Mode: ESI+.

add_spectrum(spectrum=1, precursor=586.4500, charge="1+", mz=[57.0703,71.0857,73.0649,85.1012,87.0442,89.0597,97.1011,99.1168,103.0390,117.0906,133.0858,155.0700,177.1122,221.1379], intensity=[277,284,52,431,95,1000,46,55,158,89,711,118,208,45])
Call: [M+NH4]+ of C29H60O10; a weak lead is CCCCCCCCCCCOCCOCCOCCOCCOCCOCCOCCOCCOCCO or something close to it. Likely class: Organooxygen compounds. Estimated probability 0.52. Observed at 6.2 min.
Possible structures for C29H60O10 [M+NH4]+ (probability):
  CCCCCCCCCCCOCCOCCOCCOCCOCCOCCOCCOCCOCCO, p=0.52
  other, p=0.48
Assigned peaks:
  m/z 57.0703 C4H9+
  m/z 71.0857 C5H11+
  m/z 73.0649 C4H9O+
  m/z 85.1012 C6H13+
  m/z 87.0442 C4H7O2+
  m/z 89.0597 C4H9O2+
  m/z 97.1011 C7H13+
  m/z 99.1168 C7H15+
  m/z 103.0390 C4H7O3+
  m/z 117.0906 C6H13O2+
  m/z 133.0858 C6H13O3+
  m/z 155.0700 C8H11O3+
  m/z 177.1122 C8H17O4+
  m/z 221.1379 C10H21O5+

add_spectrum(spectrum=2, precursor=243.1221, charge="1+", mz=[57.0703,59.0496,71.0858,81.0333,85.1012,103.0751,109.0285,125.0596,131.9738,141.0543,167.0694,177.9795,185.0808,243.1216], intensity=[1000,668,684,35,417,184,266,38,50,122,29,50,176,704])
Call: Best ion formula, uncertain: C12H19O5+. Estimated probability 0.51. Observed at 6.2 min.
Assigned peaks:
  m/z 57.0703 C4H9+ (C8H10O5 lost)
  m/z 59.0496 C3H7O+ (C9H12O4 lost)
  m/z 71.0858 C5H11+ (C7H8O5 lost)
  m/z 85.1012 C6H13+ (C6H6O5 lost)
  m/z 103.0751 C5H11O2+ (C7H8O3 lost)
  m/z 109.0285 C6H5O2+ (C6H14O3 lost)
  m/z 141.0543 C7H9O3+ (C5H10O2 lost)
  m/z 185.0808 C9H13O4+ (C3H6O lost)
  m/z 243.1216 C12H19O5+ (precursor)

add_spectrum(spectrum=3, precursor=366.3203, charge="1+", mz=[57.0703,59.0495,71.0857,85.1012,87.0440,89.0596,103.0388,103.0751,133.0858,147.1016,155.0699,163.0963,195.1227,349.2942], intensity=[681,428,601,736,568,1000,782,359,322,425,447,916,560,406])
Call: Ion C19H44NO5+, likely [M+NH4]+ of C19H40O5; structure open. Likely class: Organooxygen compounds. A better scan would help confirm this. Estimated probability 0.81. Observed at 6.2 min.
Possible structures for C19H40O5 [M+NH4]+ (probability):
  2-[2-[2-(2-undecoxyethoxy)ethoxy]ethoxy]ethanol, CCCCCCCCCCCOCCOCCOCCOCCO, p=0.22
  2-[2-[2-[2-(3-methyldecoxy)ethoxy]ethoxy]ethoxy]ethanol, CCCCCCCC(C)CCOCCOCCOCCOCCO, p=0.05
  2-[2-[2-[2-(8-methyldecoxy)ethoxy]ethoxy]ethoxy]ethanol, CCC(C)CCCCCCCOCCOCCOCCOCCO, p=0.04
  other, p=0.69
Assigned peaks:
  m/z 57.0703 C4H9+
  m/z 59.0495 C3H7O+
  m/z 71.0857 C5H11+
  m/z 85.1012 C6H13+
  m/z 87.0440 C4H7O2+
  m/z 103.0388 C4H7O3+
  m/z 103.0751 C5H11O2+
  m/z 147.1016 C7H15O3+
  m/z 163.0963 C7H15O4+
  m/z 195.1227 C8H19O5+ (C11H25N lost)
  m/z 349.2942 C19H41O5+ (NH3 lost)

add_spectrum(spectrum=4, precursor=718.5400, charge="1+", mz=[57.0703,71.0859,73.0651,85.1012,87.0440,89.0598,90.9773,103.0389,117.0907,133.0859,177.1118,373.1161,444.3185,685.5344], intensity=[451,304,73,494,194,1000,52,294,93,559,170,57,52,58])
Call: Fragments with one fitting formula: 133.0859 C6H13O3+, 117.0907 C6H13O2+, 103.0389 C4H7O3+, 89.0598 C4H9O2+, 87.0440 C4H7O2+, 85.1012 C6H13+, 73.0651 C4H9O+, 71.0859 C5H11+, 57.0703 C4H9+. Possible markers: 133.0859 (polyethylene glycol unit), 89.0598 (polyethylene glycol unit). No confident formula. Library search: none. Observed at 6.2 min.

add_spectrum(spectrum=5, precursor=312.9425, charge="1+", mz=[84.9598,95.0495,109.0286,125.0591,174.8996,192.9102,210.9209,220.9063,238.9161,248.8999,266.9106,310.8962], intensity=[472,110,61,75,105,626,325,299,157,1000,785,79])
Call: Reads as inorganic or metal-containing ion. Estimated probability 0.80. Observed at 6.4 min.

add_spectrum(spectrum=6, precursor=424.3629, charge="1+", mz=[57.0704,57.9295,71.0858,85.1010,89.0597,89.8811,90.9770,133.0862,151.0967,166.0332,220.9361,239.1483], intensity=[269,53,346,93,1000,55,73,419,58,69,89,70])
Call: [M+NH4]+ of C22H46O6; a weak lead is Laureth-5, CCCCCCCCCCCCOCCOCCOCCOCCOCCO or something close to it. Likely class: Organooxygen compounds. Estimated probability 0.67. Observed at 7.0 min.
Possible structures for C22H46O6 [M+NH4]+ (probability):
  Laureth-5, CCCCCCCCCCCCOCCOCCOCCOCCOCCO, p=0.67
  CCCCCC(C)CCCCCOCCOCCOCCOCCOCCO, p=0.07
  CCCCCCCCC(C)CCOCCOCCOCCOCCOCCO, p=0.06
  CCCCCCC(C)CCCCOCCOCCOCCOCCOCCO, p=0.03
  other, p=0.17
Assigned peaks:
  m/z 57.0704 C4H9+
  m/z 71.0858 C5H11+
  m/z 85.1010 C6H13+
  m/z 151.0967 C6H15O4+
  m/z 239.1483 C10H23O6+ (C12H27N lost)

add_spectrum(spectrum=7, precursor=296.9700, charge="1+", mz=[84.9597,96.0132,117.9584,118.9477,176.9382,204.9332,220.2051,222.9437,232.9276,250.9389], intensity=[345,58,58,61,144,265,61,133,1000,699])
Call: Reads as inorganic or metal-containing ion. Estimated probability 0.80. Observed at 7.1 min.

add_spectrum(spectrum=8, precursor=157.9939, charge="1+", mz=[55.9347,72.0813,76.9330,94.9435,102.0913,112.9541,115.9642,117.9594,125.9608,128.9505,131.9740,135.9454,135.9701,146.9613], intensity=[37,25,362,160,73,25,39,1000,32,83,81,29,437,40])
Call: Reads as inorganic or metal-containing ion. Estimated probability 0.80. Observed at 7.8 min.

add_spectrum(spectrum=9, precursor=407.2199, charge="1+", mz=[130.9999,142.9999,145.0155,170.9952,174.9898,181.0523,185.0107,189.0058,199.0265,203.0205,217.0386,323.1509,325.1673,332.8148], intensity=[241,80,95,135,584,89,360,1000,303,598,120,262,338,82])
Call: Reads as metal adduct ion. Estimated probability 0.66. Observed at 7.9 min.

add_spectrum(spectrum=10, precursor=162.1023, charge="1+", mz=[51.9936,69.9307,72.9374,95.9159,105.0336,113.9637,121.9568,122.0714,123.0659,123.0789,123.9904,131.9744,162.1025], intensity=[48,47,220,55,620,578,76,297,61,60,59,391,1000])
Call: Best ion formula, uncertain: C9H12N3+. The call may need more than this one scan. Observed at 8.1 min.

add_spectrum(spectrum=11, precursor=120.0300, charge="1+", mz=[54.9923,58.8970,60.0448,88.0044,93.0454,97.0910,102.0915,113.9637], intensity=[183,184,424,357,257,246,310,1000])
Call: Neutral losses: CH4O to 88.0044. Fragments with one fitting formula: 60.0448 C2H6NO+. No confident formula. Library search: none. Observed at 8.5 min.

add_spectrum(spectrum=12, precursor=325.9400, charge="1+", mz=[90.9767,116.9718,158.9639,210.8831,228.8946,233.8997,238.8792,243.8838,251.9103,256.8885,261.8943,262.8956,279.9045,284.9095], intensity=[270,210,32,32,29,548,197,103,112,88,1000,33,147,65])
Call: Reads as inorganic or metal-containing ion. Estimated probability 0.80. Observed at 9.0 min.

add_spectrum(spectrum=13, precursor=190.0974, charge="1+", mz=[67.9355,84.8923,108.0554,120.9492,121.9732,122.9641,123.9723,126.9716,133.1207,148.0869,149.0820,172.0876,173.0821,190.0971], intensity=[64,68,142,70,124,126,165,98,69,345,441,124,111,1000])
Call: Ion C10H12N3O+, likely [M+H]+ of C10H11N3O; structure open. Observed at 9.2 min.

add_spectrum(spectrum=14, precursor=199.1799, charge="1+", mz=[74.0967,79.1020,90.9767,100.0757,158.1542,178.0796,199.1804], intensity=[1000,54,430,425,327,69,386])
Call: Best ion formula, uncertain: C11H23N2O+. Estimated probability 0.61. Observed at 9.3 min.
Assigned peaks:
  m/z 74.0967 C4H12N+ (C7H11NO lost)
  m/z 100.0757 C5H10NO+ (C6H13N lost)
  m/z 158.1542 C9H20NO+ (C2H3N lost)
  m/z 199.1804 C11H23N2O+ (precursor)

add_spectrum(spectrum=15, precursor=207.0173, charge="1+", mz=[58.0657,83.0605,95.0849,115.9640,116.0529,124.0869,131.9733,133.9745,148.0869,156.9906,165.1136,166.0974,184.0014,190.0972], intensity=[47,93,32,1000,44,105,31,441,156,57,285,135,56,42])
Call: Fragments with one fitting formula: 83.0605 C4H7N2+. No confident formula. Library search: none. Observed at 9.3 min.

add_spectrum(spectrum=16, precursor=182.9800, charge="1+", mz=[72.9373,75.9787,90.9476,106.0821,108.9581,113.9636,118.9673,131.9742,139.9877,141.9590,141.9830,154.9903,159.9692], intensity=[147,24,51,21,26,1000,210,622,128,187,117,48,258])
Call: Reads as inorganic or metal-containing ion. Estimated probability 0.80. Observed at 9.6 min.

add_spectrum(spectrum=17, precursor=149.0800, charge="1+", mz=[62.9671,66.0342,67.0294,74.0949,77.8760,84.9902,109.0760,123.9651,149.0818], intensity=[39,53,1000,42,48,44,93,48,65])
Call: Ion C7H9N4+, likely [M+H]+ of C7H8N4; structure open. Estimated probability 0.86. Observed at 10.9 min.
Assigned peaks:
  m/z 66.0342 C4H4N+ (C3H5N3 lost)
  m/z 67.0294 C3H3N2+ (C4H6N2 lost)
  m/z 109.0760 C6H9N2+ (CN2 lost)
  m/z 149.0818 C7H9N4+ (precursor)

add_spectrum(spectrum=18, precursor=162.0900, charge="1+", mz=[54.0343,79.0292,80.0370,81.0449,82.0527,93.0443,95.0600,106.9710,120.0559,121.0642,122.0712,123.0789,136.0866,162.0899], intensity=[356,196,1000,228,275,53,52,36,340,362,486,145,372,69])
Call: Fragments with one fitting formula: 122.0712 C6H8N3+, 120.0559 C6H6N3+, 95.0600 C5H7N2+, 93.0443 C5H5N2+, 54.0343 C3H4N+. No confident formula. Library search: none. Observed at 11.6 min.

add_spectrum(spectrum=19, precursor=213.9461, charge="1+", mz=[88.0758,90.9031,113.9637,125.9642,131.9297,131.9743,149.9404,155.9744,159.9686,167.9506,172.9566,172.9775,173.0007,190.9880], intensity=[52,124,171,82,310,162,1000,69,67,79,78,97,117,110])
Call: Reads as inorganic or metal-containing ion. Estimated probability 0.80. Observed at 12.0 min.

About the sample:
Sample origin: Homo sapiens
Instrument: Q Exactive
Time: 16:00 h
Material: saliva
Extract: 80% methanol
Data set: SEED - Saliva Dataset
Keywords: saliva, human, SEED
Repository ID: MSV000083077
